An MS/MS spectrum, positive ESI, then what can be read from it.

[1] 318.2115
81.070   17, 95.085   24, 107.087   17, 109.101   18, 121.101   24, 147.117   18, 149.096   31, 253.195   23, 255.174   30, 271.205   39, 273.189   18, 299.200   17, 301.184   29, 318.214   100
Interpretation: Mass differences fit NH3 to 301.184. Small ions: 109.101 C8H13+, 107.087 C8H11+, 95.085 C7H11+, 81.070 C6H9+. Eluted at 3.5 min.

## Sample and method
Organism or sample type: Mus musculus
Acquired on: Q-Exactive
Preparation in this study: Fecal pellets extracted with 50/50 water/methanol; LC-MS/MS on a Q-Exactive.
Latitude and longitude as deposited: 32.84 N, 117.26 W
Cage: 5
Material: feces
Genotype: LDLR knockout
Setting: In chamber
Treatment: intermittent hypoxia (IHH)
Time: collection 12
Extract: 50/50 water/methanol
Dose: 6 weeks
Medium: high-fat diet
Project: Mouse Fecal Metabolites
Repository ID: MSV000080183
